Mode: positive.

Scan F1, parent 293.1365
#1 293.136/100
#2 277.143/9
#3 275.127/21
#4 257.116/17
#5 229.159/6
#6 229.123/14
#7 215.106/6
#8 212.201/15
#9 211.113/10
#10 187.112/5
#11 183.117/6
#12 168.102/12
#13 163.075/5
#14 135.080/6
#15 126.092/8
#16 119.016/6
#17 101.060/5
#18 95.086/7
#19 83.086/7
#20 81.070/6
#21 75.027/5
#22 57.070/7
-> Mass differences fit H2O to 275.127, 2 H2O to 257.116. Low-mass fragments fit 95.086 C7H11+, 83.086 C6H11+, 81.070 C6H9+, 57.070 C4H9+. Retention time: 2.7 min.

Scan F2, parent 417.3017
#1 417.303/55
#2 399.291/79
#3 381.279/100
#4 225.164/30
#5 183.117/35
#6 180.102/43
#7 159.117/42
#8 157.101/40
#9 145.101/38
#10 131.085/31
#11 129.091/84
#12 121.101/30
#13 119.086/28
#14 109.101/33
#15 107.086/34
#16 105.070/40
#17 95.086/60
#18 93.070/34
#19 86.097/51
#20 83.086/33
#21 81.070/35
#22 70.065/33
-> Mass differences fit H2O to 399.291, 2 H2O to 381.279. Low-mass fragments fit 159.117 C12H15+, 157.101 C12H13+, 145.101 C11H13+, 131.085 C10H11+, 119.086 C9H11+, 109.101 C8H13+, 107.086 C8H11+, 105.070 C8H9+, 95.086 C7H11+, 93.070 C7H9+, 86.097 C5H12N+, 83.086 C6H11+, 81.070 C6H9+, 70.065 C4H8N+. Possible markers: 86.097 (leucine or isoleucine immonium), 70.065 (proline immonium). Retention time: 2.7 min.

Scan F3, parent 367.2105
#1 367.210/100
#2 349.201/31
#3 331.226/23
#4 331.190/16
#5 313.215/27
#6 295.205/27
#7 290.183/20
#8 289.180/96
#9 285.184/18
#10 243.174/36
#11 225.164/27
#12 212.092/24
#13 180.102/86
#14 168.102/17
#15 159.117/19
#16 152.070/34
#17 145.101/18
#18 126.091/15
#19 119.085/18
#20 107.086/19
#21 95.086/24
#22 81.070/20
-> Ion formula C20H31O6+; adduct and structure open. A better scan would help confirm this. Estimated probability 0.97. Retention time: 2.7 min.
Fragment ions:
81.070 C6H9+
95.086 C7H11+
107.086 C8H11+
119.085 C9H11+
145.101 C11H13+
159.117 C12H15+
225.164 C17H21+ loss of C3H10O6
243.174 C17H23O+ loss of C3H8O5
285.184 C19H25O2+ loss of CH6O4
289.180 C18H25O3+ loss of C2H6O3
331.190 C20H27O4+ loss of 2 H2O
349.201 C20H29O5+ loss of H2O
367.210 precursor

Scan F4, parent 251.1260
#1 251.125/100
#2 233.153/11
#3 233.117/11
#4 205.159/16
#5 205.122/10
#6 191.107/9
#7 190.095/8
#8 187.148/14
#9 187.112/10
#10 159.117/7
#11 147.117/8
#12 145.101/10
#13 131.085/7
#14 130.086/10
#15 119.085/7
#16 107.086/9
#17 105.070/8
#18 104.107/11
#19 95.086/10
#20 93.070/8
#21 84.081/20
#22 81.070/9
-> Low-mass fragments fit 145.101 C11H13+, 131.085 C10H11+, 119.085 C9H11+, 107.086 C8H11+, 104.107 C5H14NO+, 95.086 C7H11+, 93.070 C7H9+, 84.081 C5H10N+, 81.070 C6H9+. Possible markers: 104.107 (choline), 84.081 (lysine or pipecolate immonium). Retention time: 2.7 min.

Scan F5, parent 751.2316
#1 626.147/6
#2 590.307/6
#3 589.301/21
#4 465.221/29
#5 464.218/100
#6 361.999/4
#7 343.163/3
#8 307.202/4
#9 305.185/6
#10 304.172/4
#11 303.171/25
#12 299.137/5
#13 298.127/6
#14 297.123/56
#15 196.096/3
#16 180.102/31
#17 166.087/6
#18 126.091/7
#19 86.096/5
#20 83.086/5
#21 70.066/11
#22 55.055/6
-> Low-mass fragments fit 83.086 C6H11+, 70.066 C4H8N+, 55.055 C4H7+. Retention time: 2.7 min.

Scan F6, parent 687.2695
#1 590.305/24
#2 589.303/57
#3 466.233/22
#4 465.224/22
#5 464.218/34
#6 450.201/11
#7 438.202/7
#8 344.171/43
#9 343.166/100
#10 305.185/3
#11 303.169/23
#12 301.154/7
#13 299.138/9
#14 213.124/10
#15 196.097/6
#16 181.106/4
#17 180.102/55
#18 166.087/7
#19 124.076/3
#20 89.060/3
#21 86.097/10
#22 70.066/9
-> Ion formula probably C33H43N4O10S+. Estimated probability 0.54. Retention time: 2.7 min.
Fragment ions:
70.066 C4H8N+
86.097 C5H12N+
166.087 C9H12NO2+
180.102 C10H14NO2+
196.097 C10H14NO3+
213.124 C10H17N2O3+
303.169 C17H23N2O3+
438.202 C24H28N3O5+
450.201 C25H28N3O5+
589.303 C33H41N4O6+ loss of H2O4S

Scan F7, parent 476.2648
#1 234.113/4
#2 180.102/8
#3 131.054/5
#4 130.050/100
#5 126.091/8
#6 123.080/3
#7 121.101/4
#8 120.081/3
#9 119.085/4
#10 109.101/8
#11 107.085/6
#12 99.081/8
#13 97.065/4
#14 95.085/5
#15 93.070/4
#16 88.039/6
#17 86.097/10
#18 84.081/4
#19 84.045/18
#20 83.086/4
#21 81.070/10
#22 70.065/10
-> Low-mass fragments fit 130.050 C5H8NO3+, 109.101 C8H13+, 107.085 C8H11+, 88.039 C3H6NO2+, 86.097 C5H12N+, 84.045 C4H6NO+, 81.070 C6H9+, 70.065 C4H8N+. Possible markers: 84.045 (glutamate or glutamine fragment). Candidate ion formulas, none certain: C26H38NO7+ 0.49. Retention time: 2.7 min.

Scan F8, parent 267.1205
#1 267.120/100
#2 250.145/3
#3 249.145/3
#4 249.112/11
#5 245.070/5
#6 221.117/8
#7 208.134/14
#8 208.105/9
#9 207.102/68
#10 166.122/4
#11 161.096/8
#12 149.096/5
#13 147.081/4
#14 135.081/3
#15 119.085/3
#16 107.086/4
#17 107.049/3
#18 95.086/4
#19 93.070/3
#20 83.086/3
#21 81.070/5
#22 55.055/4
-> Ion formula probably C12H20NaO5+. A better scan would help confirm this. Estimated probability 0.79. Retention time: 2.7 min.
Fragment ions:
55.055 C4H7+
81.070 C6H9+ loss of C6H11NaO5
83.086 C6H11+ loss of C6H9NaO5
93.070 C7H9+ loss of C5H11NaO5
95.086 C7H11+ loss of C5H9NaO5
107.049 C7H7O+ loss of C5H13NaO4
107.086 C8H11+ loss of C4H9NaO5
119.085 C9H11+ loss of C3H9NaO5
135.081 C9H11O+ loss of C3H9NaO4
147.081 C10H11O+ loss of C2H9NaO4
149.096 C10H13O+ loss of C2H7NaO4
161.096 C11H13O+ loss of CH7NaO4
207.102 C12H15O3+ loss of H5NaO2
267.120 precursor

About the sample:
Organism or sample type: Rattus norvegicus
Instrument: Q Exactive
Material: feces
Study: ONR RatStudy
Repository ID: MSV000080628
